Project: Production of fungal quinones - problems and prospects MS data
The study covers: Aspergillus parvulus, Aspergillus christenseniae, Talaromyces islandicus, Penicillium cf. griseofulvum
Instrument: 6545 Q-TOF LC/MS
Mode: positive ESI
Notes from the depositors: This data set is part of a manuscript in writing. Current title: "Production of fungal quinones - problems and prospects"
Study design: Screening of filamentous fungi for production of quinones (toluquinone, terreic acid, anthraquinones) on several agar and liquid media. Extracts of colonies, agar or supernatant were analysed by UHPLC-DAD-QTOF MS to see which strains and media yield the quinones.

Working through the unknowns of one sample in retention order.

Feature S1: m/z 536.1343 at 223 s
msms = [(88.0381, 4, "C3H6NO2+"), (107.0481, 3, "C7H7O+"), (122.0275, 5, "C3H8NO2S+"), (150.0538, 3, "C8H8NO2+"), (164.0144, 5), (176.0344, 9, "C9H6NO3+"), (182.0279, 2, "C4H8NO7+"), (222.0760, 4, "C11H12NO4+"), (228.0312, 2, "C9H10NO4S+"), (248.0562, 14), (252.0324, 3), (253.0618, 2), (264.0321, 2, "C12H10NO4S+"), (279.0445, 4), (280.0288, 3, "C8H10NO10+"), (297.0537, 22), (324.0515, 3), (379.0962, 2), (397.0990, 6), (409.0797, 2), (423.7368, 4), (446.0778, 5, "C23H16N3O5S+ (H10O5 lost)"), (455.0902, 3, "C22H19N2O7S+ (CH7NO3 lost)"), (490.1292, 2, "C22H24N3O8S+ (CH2O2 lost)"), (500.2189, 3), (501.0924, 5, "C23H21N2O9S+ (H2O + NH3 lost)"), (518.1212, 14, "C23H24N3O9S+ (H2O lost)"), (536.1331, 100, "C23H26N3O10S+ (precursor)")]
Best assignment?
C23H26N3O10S+; most likely C23H25N3O10S as [M+H]+. No structure assigned.

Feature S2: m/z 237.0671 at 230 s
msms = [(55.0533, 19), (55.9336, 18), (98.9607, 14), (101.0394, 13, "C8H5+ (C6H4N2O2 lost)"), (102.0325, 12, "C7H4N+ (C7H5NO2 lost)"), (105.0436, 15, "C6H5N2+ (C8H4O2 lost)"), (127.0531, 59, "C10H7+ (C4H2N2O2 lost)"), (128.0480, 36, "C9H6N+ (C5H3NO2 lost)"), (132.9039, 49), (133.0840, 13), (146.0235, 22), (153.0566, 14, "C11H7N+•"), (154.0647, 81, "C11H8N+ (C3HNO2 lost)"), (155.0603, 21, "C10H7N2+ (C4H2O2 lost)"), (160.9083, 13), (164.0486, 21), (165.0547, 12), (169.0529, 24, "C11H7NO+•"), (169.0755, 43), (180.0457, 12), (180.0698, 24), (181.0771, 100), (183.0644, 18), (188.1019, 9), (191.0589, 17, "C13H7N2+ (CH2O2 lost)"), (209.0676, 24), (235.0846, 32), (237.0655, 40, "C14H9N2O2+ (precursor)")]
What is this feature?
C14H9N2O2+; most likely C14H8N2O2 as [M+H]+. No structure assigned.
Candidates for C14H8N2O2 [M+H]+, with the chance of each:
  23% 11-Hydroxycanthin-6-one, O=c1cccc2c1c1cc[nH]c3ccc(=O)n2c31
  77% none of these

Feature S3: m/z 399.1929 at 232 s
msms = [(61.0091, 18), (70.0659, 17, "C4H8N+"), (83.0478, 25, "C5H7O+"), (84.0813, 16, "C5H10N+"), (94.9791, 23), (98.0587, 58, "C5H8NO+"), (107.0125, 44), (114.0928, 22), (134.0577, 49), (140.0692, 28, "C7H10NO2+"), (144.0809, 26, "C10H10N+"), (172.1135, 28), (182.0800, 23, "C9H12NO3+"), (184.1139, 22), (199.1360, 100, "C14H17N+•"), (205.0043, 24), (210.1264, 47, "C15H16N+ (C7H11NO5 lost)"), (214.1590, 12, "C15H20N+ (C7H7NO5 lost)"), (225.1145, 27, "C15H15NO+•"), (240.1394, 26), (245.0928, 24, "C13H13N2O3+ (C9H14O2 lost)"), (261.1069, 12), (261.8954, 11), (291.1493, 11, "C19H19N2O+ (C3H8O4 lost)"), (295.1055, 10, "C17H15N2O3+ (C5H12O2 lost)"), (310.1681, 65, "C19H22N2O2+•"), (311.0849, 21), (353.1859, 36, "C21H25N2O3+ (CH2O2 lost)")]
What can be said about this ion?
C22H27N2O5+; most likely C22H26N2O5 as [M+H]+. No structure assigned.

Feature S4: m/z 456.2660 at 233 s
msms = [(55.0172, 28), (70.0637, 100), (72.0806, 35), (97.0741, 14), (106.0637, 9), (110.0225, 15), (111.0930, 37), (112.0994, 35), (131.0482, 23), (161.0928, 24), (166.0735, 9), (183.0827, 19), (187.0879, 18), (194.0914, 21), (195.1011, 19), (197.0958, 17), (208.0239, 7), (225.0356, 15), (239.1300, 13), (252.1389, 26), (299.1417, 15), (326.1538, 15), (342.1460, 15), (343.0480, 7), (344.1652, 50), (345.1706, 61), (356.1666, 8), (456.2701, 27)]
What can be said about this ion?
Small ions: 72.0806 C4H10N+, 55.0172 C3H3O+.

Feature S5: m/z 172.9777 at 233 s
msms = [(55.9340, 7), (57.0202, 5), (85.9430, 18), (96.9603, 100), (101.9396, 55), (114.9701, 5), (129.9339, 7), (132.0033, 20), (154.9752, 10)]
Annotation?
Reads as inorganic or metal-containing ion.

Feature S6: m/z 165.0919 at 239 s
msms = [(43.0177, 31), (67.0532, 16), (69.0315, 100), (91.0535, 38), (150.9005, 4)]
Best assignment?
C10H13O2+; most likely C10H12O2 as [M+H]+. No structure assigned. Some main peaks are unassigned, so the spectrum may be mixed.

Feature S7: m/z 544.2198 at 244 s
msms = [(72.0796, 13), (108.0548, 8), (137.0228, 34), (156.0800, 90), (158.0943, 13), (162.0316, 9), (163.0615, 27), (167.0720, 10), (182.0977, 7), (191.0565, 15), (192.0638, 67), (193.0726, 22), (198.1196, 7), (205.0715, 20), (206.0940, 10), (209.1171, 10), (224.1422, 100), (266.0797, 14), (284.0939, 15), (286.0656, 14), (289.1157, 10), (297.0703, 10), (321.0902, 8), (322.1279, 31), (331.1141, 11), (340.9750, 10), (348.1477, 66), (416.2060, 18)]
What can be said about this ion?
Candidate ion formulas, none certain: C28H34NO10+, score 0.38. Small ions: 156.0800 C11H10N+, 72.0796 C4H10N+.

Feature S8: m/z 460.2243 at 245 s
msms = [(106.0415, 2), (106.0635, 7), (107.0488, 3, "C7H7O+"), (147.0923, 5, "C9H11N2+"), (148.0753, 9, "C9H10NO+"), (149.0607, 9), (149.0780, 6), (166.0556, 5), (190.0859, 16, "C11H12NO2+"), (192.0041, 6), (192.0615, 2), (207.1121, 4, "C11H15N2O2+"), (254.1126, 6, "C11H16N3O4+"), (278.1171, 16, "C18H16NO2+ (C9H14N2O2 lost)"), (296.1207, 5, "C22H16O+•"), (339.1310, 16, "C19H19N2O4+ (C8H11N lost)"), (355.1663, 38), (356.1720, 2), (378.8684, 2), (393.0656, 4), (419.0032, 5), (425.2518, 4), (442.2532, 4), (443.1972, 3, "C27H27N2O4+ (NH3 lost)"), (450.7538, 2), (460.2231, 100, "C27H30N3O4+ (precursor)")]
Best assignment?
C27H30N3O4+; most likely C27H29N3O4 as [M+H]+. No structure assigned.
Candidates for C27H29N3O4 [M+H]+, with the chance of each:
  17% NC(CC(=O)NC(CC(=O)NC(CC(=O)O)c1ccccc1)c1ccccc1)c1ccccc1 (in silico)
  83% none of these

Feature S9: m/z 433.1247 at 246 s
msms = [(222.0784, 7), (248.0556, 100, "C12H10NO5+ (C8H11NO4 lost)"), (249.0573, 6), (288.0735, 4), (289.0782, 9), (370.1542, 6), (415.1151, 12, "C20H19N2O8+ (H2O lost)"), (433.1241, 68, "C20H21N2O9+ (precursor)")]
Best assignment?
C20H21N2O9+; most likely C20H20N2O9 as [M+H]+. No structure assigned.
Candidates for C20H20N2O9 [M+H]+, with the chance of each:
  8% Trichodermamide A, COc1ccc2cc(NC(=O)C3=NOC4C(O)C=CC(O)C4(O)C3)c(=O)oc2c1OC
  6% COc1ccc2cc(OC(=O)C3=NOC4C(O)C=CC(O)C4(O)C3)c(=O)[nH]c2c1OC
  86% none of these

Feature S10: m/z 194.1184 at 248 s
msms = [(57.0688, 50, "C4H9+ (C7H7NO2 lost)"), (58.0653, 11, "C3H8N+ (C8H8O2 lost)"), (69.0701, 15, "C5H9+ (C6H7NO2 lost)"), (82.0629, 37), (92.0486, 61, "C6H6N+ (C5H10O2 lost)"), (94.0652, 36, "C6H8N+ (C5H8O2 lost)"), (107.9685, 28), (108.9763, 5), (113.0583, 17, "C6H9O2+ (C5H7N lost)"), (120.0423, 44), (122.0613, 13), (137.0226, 37), (138.0551, 100, "C7H8NO2+ (C4H8 lost)"), (148.1126, 32, "C10H14N+ (CH2O2 lost)"), (187.0370, 13), (194.1168, 55, "C11H16NO2+ (precursor)")]
Identity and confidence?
C11H16NO2+; most likely C11H15NO2 as [M+H]+. No structure assigned.
Candidates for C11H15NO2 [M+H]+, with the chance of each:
  8% CC(C)(C)N(O)C=C1C=CC(=O)C=C1
  6% Butyl 4-aminobenzoate, CCCCOC(=O)c1ccc(N)cc1
  4% butyl 5-cyano-2-methylidenepent-4-enoate, C=C(CC=CC#N)C(=O)OCCCC
  82% none of these

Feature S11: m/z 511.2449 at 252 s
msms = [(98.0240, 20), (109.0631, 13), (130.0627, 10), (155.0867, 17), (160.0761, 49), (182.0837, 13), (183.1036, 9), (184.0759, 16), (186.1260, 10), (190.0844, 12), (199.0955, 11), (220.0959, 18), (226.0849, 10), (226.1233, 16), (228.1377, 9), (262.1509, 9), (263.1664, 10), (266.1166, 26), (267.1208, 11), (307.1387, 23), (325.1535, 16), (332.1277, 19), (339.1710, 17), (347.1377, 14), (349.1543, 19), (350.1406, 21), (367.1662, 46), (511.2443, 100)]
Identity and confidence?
Small ions: 98.0240 C4H4NO2+.

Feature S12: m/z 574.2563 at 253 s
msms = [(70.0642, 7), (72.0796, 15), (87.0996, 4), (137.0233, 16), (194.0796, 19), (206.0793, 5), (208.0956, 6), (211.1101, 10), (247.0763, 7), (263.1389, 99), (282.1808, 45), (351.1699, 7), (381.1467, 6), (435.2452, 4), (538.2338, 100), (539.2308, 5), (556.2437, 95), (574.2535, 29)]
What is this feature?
Candidate ion formulas, none certain: C32H36N3O7+, score 0.20. Precursor loses H2O to 556.2437. Small ions: 72.0796 C4H10N+, 70.0642 C4H8N+.

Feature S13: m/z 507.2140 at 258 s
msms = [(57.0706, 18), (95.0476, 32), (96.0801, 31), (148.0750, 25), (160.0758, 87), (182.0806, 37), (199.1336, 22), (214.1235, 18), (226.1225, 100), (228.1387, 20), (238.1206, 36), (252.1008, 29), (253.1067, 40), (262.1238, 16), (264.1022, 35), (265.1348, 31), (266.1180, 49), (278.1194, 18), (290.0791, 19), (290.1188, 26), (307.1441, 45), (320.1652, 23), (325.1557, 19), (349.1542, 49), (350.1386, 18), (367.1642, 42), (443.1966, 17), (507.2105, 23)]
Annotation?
Precursor loses CH2O2 + H2O to 443.1966. Small ions: 96.0801 C6H10N+, 57.0706 C4H9+.

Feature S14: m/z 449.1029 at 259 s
msms = [(97.0100, 12, "C5H5S+"), (113.0053, 11, "C5H5OS+"), (138.0374, 12, "C7H8NS+"), (176.9993, 17, "C9H5O2S+"), (205.0480, 9, "C11H9O4+"), (220.0612, 21, "C11H10NO4+"), (221.0679, 18, "C11H11NO4+•"), (222.0755, 32, "C11H12NO4+"), (229.2029, 7), (233.0318, 15, "C5H13O8S+"), (248.0548, 65, "C12H10NO5+"), (263.0460, 9), (263.1046, 7), (264.0311, 13, "C12H10NO4S+ (C8H11NO4 lost)"), (286.9260, 7), (289.0809, 11, "C14H13N2O5+ (C6H8O3S lost)"), (290.0909, 11), (291.0952, 17), (308.0598, 9), (317.0777, 14), (329.0783, 13, "C13H17N2O6S+ (C7H4O2 lost)"), (337.0473, 11, "C14H13N2O6S+ (C6H8O2 lost)"), (351.1012, 9, "C16H19N2O5S+ (C4H2O3 lost)"), (399.0766, 8), (413.0794, 9, "C20H17N2O6S+ (2 H2O lost)"), (415.0719, 9, "C20H17NO7S+•"), (431.0876, 15, "C20H19N2O7S+ (H2O lost)"), (449.1002, 100, "C20H21N2O8S+ (precursor)")]
Identity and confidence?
Tentative composition C20H21N2O8S+.
Candidates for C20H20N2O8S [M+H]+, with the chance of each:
  22% Aspergillazine A, COc1ccc2cc(NC(=O)C34CC5(O)C(C=CC(O)C5ON3)S4)c(=O)oc2c1OC
  15% Penispirozine A, COc1ccc(C=C2NC(=O)C34CC5(O)C(C=CC(O)C5ON3C2=O)S4)c(O)c1OC
  3% COc1ccc2cc(NC(=O)C3=NOC4C(O)C=CC(S)C4(O)C3)c(=O)oc2c1OC
  60% none of these

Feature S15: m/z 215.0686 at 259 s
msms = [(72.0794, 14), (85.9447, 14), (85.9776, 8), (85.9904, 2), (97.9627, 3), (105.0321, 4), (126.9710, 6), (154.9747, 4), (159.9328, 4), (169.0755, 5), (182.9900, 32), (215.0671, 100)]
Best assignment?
Tentative composition C6H16O6P+. This scan alone may not settle the call.
